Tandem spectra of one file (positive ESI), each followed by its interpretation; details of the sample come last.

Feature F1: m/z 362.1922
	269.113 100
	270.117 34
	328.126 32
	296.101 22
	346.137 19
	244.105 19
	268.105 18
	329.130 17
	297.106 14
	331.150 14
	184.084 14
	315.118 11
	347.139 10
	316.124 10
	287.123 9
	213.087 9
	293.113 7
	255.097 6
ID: Likely calcium adduct ion: CaC15H34N2O3S+. (p = 0.67). Eluted at 118 s.

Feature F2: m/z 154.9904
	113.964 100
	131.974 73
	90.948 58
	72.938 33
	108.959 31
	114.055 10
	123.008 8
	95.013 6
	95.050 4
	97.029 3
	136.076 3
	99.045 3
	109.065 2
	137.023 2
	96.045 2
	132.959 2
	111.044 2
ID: Likely inorganic or metal-containing ion. (p = 0.80). Eluted at 118 s.

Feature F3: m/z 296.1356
	296.136 100 C12H18N5O4+ precursor
	279.098 3
	264.109 3 C11H14N5O3+ (loss of CH4O)
	279.135 2
	248.114 2
	251.103 2
	70.066 1 C4H8N+
	83.050 1 C5H7O+
	132.102 1 C6H14NO2+ (loss of C6H4N4O2)
	277.118 1 C12H15N5O3+•
	278.141 1
	225.134 1 C10H17N4O2+ (loss of C2HNO2)
	148.043 1
	85.029 1 C4H5O2+
	235.109 1
	261.087 1
	136.076 1 C8H10NO+ (loss of C4H8N4O3)
	152.071 1 C8H10NO2+ (loss of C4H8N4O2)
ID: Best ion formula, uncertain: C12H18N5O4+. The call may need more than this one scan. (p = 0.72). Eluted at 118 s.
Ranked candidates for C12H17N5O4 [M+H]+: N6,N6-Dimethyladenosine, CN(C)c1ncnc2c1ncn2C1OC(CO)C(O)C1O (0.27); not listed (0.73)

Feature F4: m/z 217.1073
	155.070 100 C8H11O3+ (loss of C2H6O2)
	173.081 78 C8H13O4+ (loss of C2H4O)
	217.107 69 C10H17O5+ precursor
	111.044 58 C6H7O2+ (loss of C4H10O3)
	138.055 35
	129.055 33 C6H9O3+ (loss of C4H8O2)
	126.055 31
	84.045 28
	83.050 24 C5H7O+ (loss of C5H10O4)
	101.060 16 C5H9O2+ (loss of C5H8O3)
	99.045 13 C5H7O2+ (loss of C5H10O3)
	89.060 12 C4H9O2+ (loss of C6H8O3)
	140.070 12
	55.055 11 C4H7+ (loss of C6H10O5)
	98.061 10
	85.029 8 C4H5O2+ (loss of C6H12O3)
	199.096 8 C10H15O4+ (loss of H2O)
	168.066 8
ID: Best ion formula, uncertain: C10H17O5+. (p = 0.86). Eluted at 119 s.
Ranked candidates for C10H16O5 [M+H]+: Lactone G (AA-DEG), O=C1CCCCC(=O)OCCOCCO1 (0.21); not listed (0.79)

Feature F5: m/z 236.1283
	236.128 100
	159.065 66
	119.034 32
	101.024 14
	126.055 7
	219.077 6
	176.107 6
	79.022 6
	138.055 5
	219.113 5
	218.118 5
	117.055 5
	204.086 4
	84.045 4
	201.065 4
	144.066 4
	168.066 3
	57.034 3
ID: Best ion formula, uncertain: C13H18NO3+. Eluted at 119 s.

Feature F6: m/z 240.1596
	240.159 100 C13H22NO3+ precursor
	223.106 4
	222.147 3
	111.044 3 C6H7O2+ (loss of C7H15NO)
	98.061 3 C5H8NO+ (loss of C8H14O2)
	83.050 3 C5H7O+ (loss of C8H15NO2)
	222.110 3
	70.066 3 C4H8N+ (loss of C9H14O3)
	110.061 2 C6H8NO+ (loss of C7H14O2)
	136.076 2 C8H10NO+ (loss of C5H12O2)
	221.092 2
	152.071 2 C8H10NO2+ (loss of C5H12O)
	222.076 2
	150.092 2 C9H12NO+ (loss of C4H10O2)
	195.113 2
	180.102 2 C10H14NO2+ (loss of C3H8O)
	181.146 2
	69.034 2 C4H5O+ (loss of C9H17NO2)
ID: Best ion formula, uncertain: C13H22NO3+. (p = 0.72). Eluted at 120 s.

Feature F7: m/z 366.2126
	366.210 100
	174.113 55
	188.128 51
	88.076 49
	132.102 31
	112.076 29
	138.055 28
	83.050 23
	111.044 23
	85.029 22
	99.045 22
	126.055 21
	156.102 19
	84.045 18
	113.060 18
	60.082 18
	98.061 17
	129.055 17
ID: Ranked ion formulas (unconfirmed): C16H32NO8+ (score 0.83, explains 88%). Under C16H32NO8+: fragments: 188.128 C9H18NO3+, 174.113 C8H16NO3+, 156.102 C8H14NO2+, 129.055 C6H9O3+, 113.060 C6H9O2+, 111.044 C6H7O2+, 99.045 C5H7O2+, 85.029 C4H5O2+, 83.050 C5H7O+. Eluted at 121 s.

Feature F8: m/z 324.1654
	292.139 100 C12H22NO7+ (loss of CH4O)
	74.061 65 C3H8NO+
	85.029 57 C4H5O2+
	307.129 51
	84.045 48 C4H6NO+
	116.071 47 C5H10NO2+
	193.043 42
	146.081 42 C6H12NO3+ (loss of C7H14O5)
	130.087 39 C6H12NO2+ (loss of C7H14O6)
	274.128 36
	87.045 36 C4H7O2+
	307.093 34
	98.061 31 C5H8NO+
	111.044 28 C6H7O2+
	95.061 27
	97.029 27 C5H5O2+
	127.032 27
	136.076 25 C8H10NO+ (loss of C5H16O7)
ID: Likely formula C13H25NO8 ([M+H]+, ion C13H26NO8+). (p = 0.81). Eluted at 122 s.

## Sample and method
Listed for the study as a whole: Synechococcus, environmental samples
Acquired on: Q Exactive
Material: marine DOM
Method: Neg mode, MS1
Study: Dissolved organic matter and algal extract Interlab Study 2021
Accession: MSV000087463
